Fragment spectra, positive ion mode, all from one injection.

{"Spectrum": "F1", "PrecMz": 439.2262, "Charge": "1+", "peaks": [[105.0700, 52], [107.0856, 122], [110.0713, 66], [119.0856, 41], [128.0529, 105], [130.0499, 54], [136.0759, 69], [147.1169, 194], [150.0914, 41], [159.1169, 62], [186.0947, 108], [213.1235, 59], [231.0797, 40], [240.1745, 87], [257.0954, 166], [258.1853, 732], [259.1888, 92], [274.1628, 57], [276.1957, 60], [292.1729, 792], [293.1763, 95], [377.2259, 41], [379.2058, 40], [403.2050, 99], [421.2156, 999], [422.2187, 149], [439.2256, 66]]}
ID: Mass differences fit H2O to 421.2156. C22H35N2O5S+; most likely C22H34N2O5S as [M+H]+. No structure assigned. (p = 0.73). Eluted at 152 s.

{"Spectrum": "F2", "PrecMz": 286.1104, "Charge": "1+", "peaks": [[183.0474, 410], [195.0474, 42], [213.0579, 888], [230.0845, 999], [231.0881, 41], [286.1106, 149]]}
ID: Main product ions: 230.0845 C10H16NO3S+, 213.0579 C10H13O3S+. C13H20NO4S+; most likely C13H19NO4S as [M+H]+. No structure assigned. (p = 0.75). Eluted at 135 s.

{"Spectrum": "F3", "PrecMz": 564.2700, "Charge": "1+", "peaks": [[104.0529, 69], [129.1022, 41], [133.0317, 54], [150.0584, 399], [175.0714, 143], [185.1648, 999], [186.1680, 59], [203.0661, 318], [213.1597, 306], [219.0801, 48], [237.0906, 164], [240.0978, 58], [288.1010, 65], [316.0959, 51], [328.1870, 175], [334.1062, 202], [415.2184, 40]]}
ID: Best ion formula, uncertain: C23H42N5O9S+. (p = 0.80). Eluted at 125 s.
Chance of each structure for C23H41N5O9S [M+H]+: 0.09 CCC(C)C(N)C(=O)NC(C(=O)NC(CC(=O)O)C(=O)NC(CO)C(=O)NC(CCSC)C(=O)O)C(C)C (in silico) | 0.04 CSCCC(NC(=O)C(NC(=O)C(N)CC(C)C)C(C)C)C(=O)NC(CC(=O)O)C(=O)NC(CO)C(=O)O (in silico) | 0.87 something else

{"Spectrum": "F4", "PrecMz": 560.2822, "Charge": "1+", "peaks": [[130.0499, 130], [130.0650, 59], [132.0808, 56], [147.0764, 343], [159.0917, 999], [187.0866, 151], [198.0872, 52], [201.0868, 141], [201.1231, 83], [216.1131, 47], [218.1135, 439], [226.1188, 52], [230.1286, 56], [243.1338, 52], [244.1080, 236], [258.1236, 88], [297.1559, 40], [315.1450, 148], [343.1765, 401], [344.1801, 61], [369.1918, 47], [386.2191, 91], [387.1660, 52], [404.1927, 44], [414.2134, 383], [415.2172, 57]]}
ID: Main product ions: 414.2134 C21H28N5O4+, 343.1765 C18H23N4O3+, 244.1080 C13H14N3O2+, 218.1135 C8H16N3O4+, 159.0917 C10H11N2+, 147.0764 C5H11N2O3+. C26H38N7O7+; most likely C26H37N7O7 as [M+H]+. No structure assigned. Likely class: Polypeptides. (p = 0.77). Eluted at 135 s.
Chance of each structure for C26H37N7O7 [M+H]+: 0.10 CC(NC(=O)C(Cc1c[nH]c2ccccc12)NC(=O)CNC(=O)C(N)C(C)C)C(=O)NC(CCC(N)=O)C(=O)O (in silico) | 0.90 something else

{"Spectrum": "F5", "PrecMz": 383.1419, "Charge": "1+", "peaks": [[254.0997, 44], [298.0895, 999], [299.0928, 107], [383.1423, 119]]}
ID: Best ion formula, uncertain: C21H23N2O3S+. (p = 0.60). Eluted at 158 s.

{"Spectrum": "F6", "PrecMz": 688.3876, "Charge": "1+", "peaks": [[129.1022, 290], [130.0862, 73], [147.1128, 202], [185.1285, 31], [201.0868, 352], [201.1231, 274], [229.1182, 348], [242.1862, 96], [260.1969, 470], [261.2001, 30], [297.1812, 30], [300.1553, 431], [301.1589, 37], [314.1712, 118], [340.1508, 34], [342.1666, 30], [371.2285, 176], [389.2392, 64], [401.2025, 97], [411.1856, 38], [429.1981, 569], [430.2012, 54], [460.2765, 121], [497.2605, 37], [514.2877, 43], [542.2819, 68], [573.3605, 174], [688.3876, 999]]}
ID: Best ion formula, uncertain: C30H54N7O11+. (p = 0.80). Eluted at 133 s.
Chance of each structure for C30H53N7O11 [M+H]+: 0.05 CC(C)CC(N)C(=O)NC(CCC(=O)O)C(=O)NC(C)C(=O)NC(CC(=O)O)C(=O)NC(CC(C)C)C(=O)NC(CCCCN)C(=O)O (in silico) | 0.05 CC(C)CC(NC(=O)CN)C(=O)NC(CCC(=O)O)C(=O)NC(CCC(=O)O)C(=O)NC(CC(C)C)C(=O)NC(CCCCN)C(=O)O (in silico) | 0.90 something else

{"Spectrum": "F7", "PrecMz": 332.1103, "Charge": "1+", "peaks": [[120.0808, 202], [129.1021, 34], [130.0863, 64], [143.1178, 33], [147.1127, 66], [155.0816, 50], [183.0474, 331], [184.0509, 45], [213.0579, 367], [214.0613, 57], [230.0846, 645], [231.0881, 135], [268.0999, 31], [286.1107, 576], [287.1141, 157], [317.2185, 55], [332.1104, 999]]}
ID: Ion formula C15H19NNaO6+; adduct and structure open. Another ion of the same compound would help confirm this. Much of the strong signal is not assigned to this ion. Eluted at 136 s.

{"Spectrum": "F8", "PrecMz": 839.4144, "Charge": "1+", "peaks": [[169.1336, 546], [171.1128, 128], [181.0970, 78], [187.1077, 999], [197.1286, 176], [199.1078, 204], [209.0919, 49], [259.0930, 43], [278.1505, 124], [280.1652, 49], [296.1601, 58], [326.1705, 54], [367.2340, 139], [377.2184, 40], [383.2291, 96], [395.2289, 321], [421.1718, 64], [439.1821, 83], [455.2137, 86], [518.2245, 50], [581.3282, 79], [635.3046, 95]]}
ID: Small ions: 171.1128 C8H15N2O2+, 169.1336 C9H17N2O+. No formula scored well. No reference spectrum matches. Eluted at 126 s.

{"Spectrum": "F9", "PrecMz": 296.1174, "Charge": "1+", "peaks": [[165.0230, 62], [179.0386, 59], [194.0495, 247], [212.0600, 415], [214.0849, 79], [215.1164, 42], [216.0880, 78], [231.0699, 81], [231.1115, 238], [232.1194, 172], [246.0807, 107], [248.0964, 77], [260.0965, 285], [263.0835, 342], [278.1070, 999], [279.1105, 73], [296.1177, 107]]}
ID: Mass differences fit H2O to 278.1070, 2 H2O to 260.0965. Main product ions: 278.1070 C12H16N5OS+, 212.0600 C7H10N5OS+. Best ion formula, uncertain: C12H18N5O2S+. (p = 0.81). Eluted at 145 s.

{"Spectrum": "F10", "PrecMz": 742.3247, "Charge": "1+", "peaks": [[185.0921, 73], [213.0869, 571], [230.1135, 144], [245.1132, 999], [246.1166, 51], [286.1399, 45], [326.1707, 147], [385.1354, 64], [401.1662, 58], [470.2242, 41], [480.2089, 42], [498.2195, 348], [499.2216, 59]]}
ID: Best ion formula, uncertain: C31H48N7O14+. Another ion of the same compound would help confirm this. (p = 0.56). Eluted at 128 s.

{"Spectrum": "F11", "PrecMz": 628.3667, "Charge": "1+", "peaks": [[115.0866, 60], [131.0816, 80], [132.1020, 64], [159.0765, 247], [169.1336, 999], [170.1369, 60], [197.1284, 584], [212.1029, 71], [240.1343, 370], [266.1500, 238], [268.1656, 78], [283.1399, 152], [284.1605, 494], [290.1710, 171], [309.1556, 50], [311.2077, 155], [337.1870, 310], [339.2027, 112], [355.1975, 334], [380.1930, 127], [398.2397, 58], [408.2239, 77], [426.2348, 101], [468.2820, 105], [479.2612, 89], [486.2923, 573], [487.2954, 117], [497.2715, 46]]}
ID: Best ion formula, uncertain: C28H50N7O9+. Another ion of the same compound would help confirm this. (p = 0.54). Eluted at 152 s.

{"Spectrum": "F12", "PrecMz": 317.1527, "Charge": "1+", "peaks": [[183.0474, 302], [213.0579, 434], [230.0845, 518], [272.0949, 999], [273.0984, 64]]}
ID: Mass differences fit C2H7N to 272.0949. Best ion formula, uncertain: C14H25N2O4S+. (p = 0.51). Eluted at 114 s.

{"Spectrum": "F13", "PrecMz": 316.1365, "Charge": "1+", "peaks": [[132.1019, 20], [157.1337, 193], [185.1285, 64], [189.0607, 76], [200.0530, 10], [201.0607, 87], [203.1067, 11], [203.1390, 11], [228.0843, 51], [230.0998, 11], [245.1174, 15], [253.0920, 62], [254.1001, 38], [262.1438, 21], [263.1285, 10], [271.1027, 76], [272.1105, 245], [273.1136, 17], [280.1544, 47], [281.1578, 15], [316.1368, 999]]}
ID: Small ions: 157.1337 C8H17N2O+, 132.1019 C6H14NO2+. No formula scored well. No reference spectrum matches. Eluted at 153 s.

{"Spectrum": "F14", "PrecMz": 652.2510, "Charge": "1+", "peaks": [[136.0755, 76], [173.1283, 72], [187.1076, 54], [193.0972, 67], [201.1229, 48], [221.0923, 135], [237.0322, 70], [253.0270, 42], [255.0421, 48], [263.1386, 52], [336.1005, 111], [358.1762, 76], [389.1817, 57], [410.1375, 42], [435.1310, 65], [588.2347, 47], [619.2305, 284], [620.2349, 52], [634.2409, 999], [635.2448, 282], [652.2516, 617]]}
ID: Mass differences fit H2O to 634.2409. Fragments: 634.2409 C36H37NNaO8+, 389.1817 C18H29O9+, 136.0755 C8H10NO+. Best ion formula, uncertain: C36H39NNaO9+. (p = 0.51). Eluted at 149 s.

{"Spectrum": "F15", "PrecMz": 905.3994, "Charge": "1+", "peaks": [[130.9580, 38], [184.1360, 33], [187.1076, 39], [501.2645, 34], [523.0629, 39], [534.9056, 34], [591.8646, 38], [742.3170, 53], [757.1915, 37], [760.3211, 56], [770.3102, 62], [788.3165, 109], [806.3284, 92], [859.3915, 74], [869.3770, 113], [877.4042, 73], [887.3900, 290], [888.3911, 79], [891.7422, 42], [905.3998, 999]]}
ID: Mass differences fit H2O to 887.3900, CO to 877.4042, 2 H2O to 869.3770, CH2O2 to 859.3915. No formula scored well. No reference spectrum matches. Eluted at 153 s.

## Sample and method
Sample origin: Streptomyces sp.
MS platform: Q Exactive
Preparation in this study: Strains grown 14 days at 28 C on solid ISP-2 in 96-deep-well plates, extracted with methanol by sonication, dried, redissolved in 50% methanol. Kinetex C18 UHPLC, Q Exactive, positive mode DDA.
Medium: ISP-2 agar
Extract: methanol
Time: 14 days
Method: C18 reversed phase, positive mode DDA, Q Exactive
Material: culture extract
Data set: 100 actinobacteria strains in ISP-2 media
